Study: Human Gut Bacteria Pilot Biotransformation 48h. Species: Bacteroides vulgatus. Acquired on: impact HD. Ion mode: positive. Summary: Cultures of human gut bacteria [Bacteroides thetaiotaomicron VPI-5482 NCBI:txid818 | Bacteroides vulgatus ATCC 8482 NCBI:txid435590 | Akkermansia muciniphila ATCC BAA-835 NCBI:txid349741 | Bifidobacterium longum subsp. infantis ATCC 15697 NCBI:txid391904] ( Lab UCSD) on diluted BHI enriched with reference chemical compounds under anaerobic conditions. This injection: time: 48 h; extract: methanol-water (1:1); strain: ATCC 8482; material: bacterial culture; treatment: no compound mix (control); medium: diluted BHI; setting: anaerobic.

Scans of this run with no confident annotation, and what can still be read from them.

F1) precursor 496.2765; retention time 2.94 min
70.0665 31
86.0609 7 C4H8NO+
86.0961 12 C5H12N+
110.0716 14 C5H8N3+
116.0714 15 C5H10NO2+
120.0806 20 C8H10N+
127.0866 7 C6H11N2O+
129.1020 33 C6H13N2O+
136.0742 17
143.0797 7
155.0814 13 C7H11N2O2+
157.0958 10
169.0577 6
171.0782 6
173.0916 7 C7H13N2O3+
183.0759 12 C8H11N2O3+
183.1501 100 C10H19N2O+
184.1508 8
201.1231 8 C9H17N2O3+
211.1437 11 C11H19N2O2+
213.1242 18 C10H17N2O3+
215.1315 7
221.1261 6
227.1016 7
229.1546 8 C11H21N2O3+
231.1695 13
238.1190 11 C11H16N3O3+
248.1502 7
254.1464 6 C7H20N5O5+
266.1145 68 C12H16N3O4+
267.1188 12
328.2260 6
329.2271 6
338.1732 7
351.2031 72 C17H27N4O4+
352.2059 15
Assignment: Likely formula C23H37N5O7 ([M+H]+, ion C23H38N5O7+). (p = 0.77).
Structure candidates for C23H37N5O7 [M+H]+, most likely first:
CCC(C)C(NC(=O)C1CCCN1C(=O)CNC(=O)C1CCC(=O)N1)C(=O)NC(C(=O)O)C(C)C (in silico) (9%)
CC(C)CC(NC(=O)C1CCCN1C(=O)CNC(=O)C1CCC(=O)N1)C(=O)NC(C(=O)O)C(C)C (in silico) (3%)
other (88%)

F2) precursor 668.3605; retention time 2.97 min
70.0658 13 C4H8N+
86.0970 11 C5H12N+
120.0801 22 C8H10N+
147.0758 7
155.0789 6
167.0820 7 C8H11N2O2+
171.0755 11 C5H9N5O2+•
183.1505 7 C10H19N2O+
184.1078 12 C8H14N3O2+
201.1227 12
212.1037 52 C9H14N3O3+
213.1248 13
226.1210 7
229.1191 11
229.1561 100
230.1551 14 C15H20NO+
235.1165 7
244.1309 35 C11H14N7+
245.1255 7 C9H17N4O4+
296.1611 12 C14H22N3O4+
309.1364 8
314.1736 7 C15H20N7O+
330.2035 6
341.1831 41 C15H25N4O5+
342.1855 8
343.1955 13
376.2217 6
395.2306 6 C19H31N4O5+
413.1638 7 C12H25N6O10+
423.2244 8
427.2534 13
428.2531 7
440.2526 44
441.2519 11
493.2393 8
622.0239 11
Assignment: Likely formula C30H49N7O10 ([M+H]+, ion C30H50N7O10+). (p = 0.76)

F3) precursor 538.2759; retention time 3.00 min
70.0658 15 C4H8N+
86.0590 12
116.0715 17 C5H10NO2+
120.0804 24 C8H10N+
144.0819 10 C10H10N+
155.0818 13 C7H11N2O2+
171.0760 10 C7H11N2O3+
177.0985 8
198.0910 26 C13H12NO+
209.1289 11 C11H17N2O2+
214.1252 7
228.1008 21
229.1548 53 C11H21N2O3+
230.1117 11
230.1577 9
246.1119 26 C14H16NO3+
264.1224 96
265.1297 15
272.1571 18 C21H20+•
282.1389 12
295.1448 23 C18H19N2O2+
325.1464 12
326.1574 7
336.1561 12 C16H22N3O5+
343.1630 34 C16H25NO7+•
344.1621 8
376.2222 8
454.2328 100 C22H34N2O8+•
455.2356 22
456.2455 9
484.2454 20 C26H34N3O6+
485.2480 8
502.2578 46
503.2596 20
504.2640 9
520.2681 8
Assignment: Tentative composition C26H40N3O9+. (p = 0.57).
Structure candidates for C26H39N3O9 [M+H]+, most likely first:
CC(C)CC(NC(=O)C1CCCN1C(=O)C(Cc1ccccc1)NCC(=O)C(O)C(O)C(O)CO)C(=O)O (in silico) (6%)
CCC(C)C(NC(=O)C1CCCN1C(=O)C(Cc1ccccc1)NCC(=O)C(O)C(O)C(O)CO)C(=O)O (in silico) (6%)
other (88%)

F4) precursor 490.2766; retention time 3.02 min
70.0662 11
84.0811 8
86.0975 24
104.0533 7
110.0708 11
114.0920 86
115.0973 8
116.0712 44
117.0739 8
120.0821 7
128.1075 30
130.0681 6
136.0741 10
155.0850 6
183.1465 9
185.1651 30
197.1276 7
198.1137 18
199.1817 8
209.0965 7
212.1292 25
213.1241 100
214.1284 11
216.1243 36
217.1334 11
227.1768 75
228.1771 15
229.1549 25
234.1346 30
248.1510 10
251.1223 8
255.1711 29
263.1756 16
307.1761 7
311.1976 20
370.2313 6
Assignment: Small ions: 128.1075 C7H14NO+, 116.0712 C5H10NO2+, 114.0920 C6H12NO+, 84.0811 C5H10N+. Formula: undetermined. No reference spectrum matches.

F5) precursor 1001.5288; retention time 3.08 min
136.0753 9 C8H10NO+
169.1319 17
197.1298 22 C10H17N2O2+
215.1397 18 C10H19N2O3+
244.1290 8 C10H18N3O4+
272.1590 11
280.1675 9
292.1282 27 C12H16N6O3+•
310.2122 18 C16H28N3O3+
326.1693 11 C11H20N9O3+
341.1801 7
367.2329 15
385.2458 20
421.1735 53
421.2379 6
422.1734 7
437.2032 8
439.2516 8 C16H35N6O8+
454.2228 7
489.2277 7
518.2277 13 C25H28N9O4+
581.3647 100
582.3685 23
583.3810 8
589.2963 8
617.2952 52
618.2972 17
702.3846 14
703.3871 7
710.4122 25
711.4102 6
730.3766 66
731.3763 30
787.3983 58
788.4072 22
1001.5279 94 C47H73N10O14+ precursor
Assignment: Likely formula C47H72N10O14 ([M+H]+, ion C47H73N10O14+). Likely class: Carboxylic acids and derivatives. (p = 0.85).
Structure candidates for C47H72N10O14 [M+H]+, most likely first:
CC(C)CC(NC(=O)C(NC(=O)C1CCCN1C(=O)C(CCC(=O)O)NC(=O)C(CCC(N)=O)NC(=O)C(N)Cc1ccc(O)cc1)C(C)C)C(=O)NCC(=O)N1CCCC1C(=O)NC(C(=O)O)C(C)C (43%)
other (57%)

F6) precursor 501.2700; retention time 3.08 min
70.0646 15 C4H8N+
110.0729 7
116.0702 16 C5H10NO2+
120.0824 18
127.0872 26 C6H11N2O+
132.0988 10
136.0768 75 C8H10NO+
155.0826 48 C7H11N2O2+
169.1345 49 C9H17N2O+
181.0985 29
197.1277 32 C8H15N5O+•
203.1055 7
213.1236 9 C10H17N2O3+
215.1391 100 C10H19N2O3+
216.1444 10
227.1027 8 C10H15N2O4+
228.1245 8 C12H14N5+
229.1568 23
230.1151 12
258.1090 13 C10H16N3O5+
264.1361 8
272.1587 28 C10H20N6O3+•
273.1658 7
275.1065 9
280.1671 9
292.1284 31 C12H16N6O3+•
293.1392 7 C16H21O5+
310.2107 8
334.1737 8
338.1391 8
349.1548 8
367.2308 13 C13H31N6O6+
393.1764 8 C18H25N4O6+
404.1492 7
421.1707 30
475.2285 8
Assignment: Tentative composition C21H37N6O8+. This scan alone may not settle the call. (p = 0.70)

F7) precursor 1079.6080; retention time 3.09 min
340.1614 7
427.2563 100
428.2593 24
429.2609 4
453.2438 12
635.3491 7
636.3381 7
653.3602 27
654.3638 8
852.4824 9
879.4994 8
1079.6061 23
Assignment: Likely formula C49H82N12O15 ([M+H]+, ion C49H83N12O15+). Likely class: Polypeptides. This scan alone may not settle the call. (p = 0.85).
Structure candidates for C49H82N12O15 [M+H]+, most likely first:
CCC(C)C(NC(=O)C(N)CC(N)=O)C(=O)N1CCCC1C(=O)N1CCCC1C(=O)NC(CC(C)C)C(=O)NC(C(=O)NC(CCC(N)=O)C(=O)NC(C(=O)N1CCCC1C(=O)NC(C(=O)O)C(C)C)C(C)O)C(C)O (28%)
other (72%)

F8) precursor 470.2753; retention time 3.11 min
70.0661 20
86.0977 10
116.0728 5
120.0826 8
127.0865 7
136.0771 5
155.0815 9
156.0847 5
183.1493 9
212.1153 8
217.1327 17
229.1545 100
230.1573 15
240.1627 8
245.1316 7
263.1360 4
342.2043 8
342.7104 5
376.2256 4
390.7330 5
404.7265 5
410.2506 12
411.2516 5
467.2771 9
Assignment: Small ions: 155.0815 C7H11N2O2+, 127.0865 C6H11N2O+. Formula: undetermined. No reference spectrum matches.

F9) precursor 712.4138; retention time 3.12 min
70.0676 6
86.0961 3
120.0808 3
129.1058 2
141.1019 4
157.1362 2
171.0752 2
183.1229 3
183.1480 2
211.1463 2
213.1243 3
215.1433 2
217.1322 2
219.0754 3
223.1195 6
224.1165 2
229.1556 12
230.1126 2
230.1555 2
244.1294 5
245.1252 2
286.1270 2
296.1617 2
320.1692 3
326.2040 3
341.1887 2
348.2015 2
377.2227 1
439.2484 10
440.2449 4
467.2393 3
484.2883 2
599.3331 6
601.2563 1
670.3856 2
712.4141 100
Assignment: Small ions: 120.0808 C8H10N+, 86.0961 C5H12N+. Formula: undetermined. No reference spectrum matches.

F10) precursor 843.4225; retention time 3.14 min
215.1407 1 C13H20NaO+
437.2016 1
603.3481 3
604.3501 1
744.3551 4 C33H51N7NaO11+
745.3528 2
841.4456 1
843.4216 100 C38H60N8NaO12+ precursor
Assignment: Likely formula C38H60N8O12 ([M+Na]+, ion C38H60N8NaO12+). Another ion of the same compound would help confirm this. (p = 0.85)

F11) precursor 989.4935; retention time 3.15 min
86.0977 5
207.1125 7 C11H15N2O2+
212.1038 25 C9H14N3O3+
215.1363 6
229.1559 64 C11H21N2O3+
230.1097 6
230.1612 9
233.1259 6 C9H13N8+
261.1236 7 C14H17N2O3+
279.1332 9
309.1529 6
341.1824 5 C15H25N4O5+
376.1876 14
391.1615 6
437.1635 21
438.1699 7
440.2516 100
441.2534 33
442.2588 6
489.2631 6
504.2436 5
522.2565 13
532.2275 5
550.2508 14
551.2501 9
552.2843 7
590.2990 5
601.2591 5
619.2712 15
761.3469 10 C34H49N8O12+
843.4310 5
879.3881 7
881.3766 5
887.3792 7 C40H55N8O15+
973.4637 5 C44H65N10O15+
989.4874 22 C45H69N10O15+ precursor
Assignment: Likely formula C45H68N10O15 ([M+H]+, ion C45H69N10O15+). This scan alone may not settle the call. (p = 0.74)

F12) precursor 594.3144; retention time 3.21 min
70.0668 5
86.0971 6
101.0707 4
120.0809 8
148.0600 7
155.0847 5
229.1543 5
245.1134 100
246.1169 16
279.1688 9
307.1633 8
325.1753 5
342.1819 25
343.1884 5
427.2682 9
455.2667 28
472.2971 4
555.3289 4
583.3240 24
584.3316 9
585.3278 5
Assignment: Small ions: 120.0809 C8H10N+, 86.0971 C5H12N+. Formula: undetermined. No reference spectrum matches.

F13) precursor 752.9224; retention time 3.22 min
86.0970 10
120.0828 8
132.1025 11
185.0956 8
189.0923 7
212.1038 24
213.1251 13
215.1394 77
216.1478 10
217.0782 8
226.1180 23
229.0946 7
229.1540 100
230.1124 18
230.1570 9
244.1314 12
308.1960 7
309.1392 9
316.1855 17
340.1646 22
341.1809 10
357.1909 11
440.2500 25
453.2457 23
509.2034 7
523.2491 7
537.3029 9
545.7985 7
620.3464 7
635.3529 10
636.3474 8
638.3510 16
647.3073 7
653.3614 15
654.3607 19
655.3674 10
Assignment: Small ions: 132.1025 C6H14NO2+, 86.0970 C5H12N+. Formula: undetermined. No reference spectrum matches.

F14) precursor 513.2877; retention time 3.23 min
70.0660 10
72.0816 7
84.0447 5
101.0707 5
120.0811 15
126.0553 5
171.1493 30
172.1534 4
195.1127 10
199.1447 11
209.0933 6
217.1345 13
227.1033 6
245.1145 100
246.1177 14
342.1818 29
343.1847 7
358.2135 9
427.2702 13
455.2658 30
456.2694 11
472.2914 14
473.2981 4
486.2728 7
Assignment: Small ions: 171.1493 C9H19N2O+, 120.0811 C8H10N+, 101.0707 C4H9N2O+. Formula: undetermined. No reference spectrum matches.

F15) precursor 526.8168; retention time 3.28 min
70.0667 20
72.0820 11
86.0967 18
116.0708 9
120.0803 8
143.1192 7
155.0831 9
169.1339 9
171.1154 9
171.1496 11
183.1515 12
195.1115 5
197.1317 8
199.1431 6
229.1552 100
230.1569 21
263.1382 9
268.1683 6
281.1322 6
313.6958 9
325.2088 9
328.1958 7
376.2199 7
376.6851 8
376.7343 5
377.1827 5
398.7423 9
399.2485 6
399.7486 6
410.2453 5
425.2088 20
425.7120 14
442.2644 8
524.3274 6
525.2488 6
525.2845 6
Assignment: Small ions: 171.1496 C9H19N2O+, 169.1339 C9H17N2O+, 116.0708 C5H10NO2+, 86.0967 C5H12N+. Formula: undetermined. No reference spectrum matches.
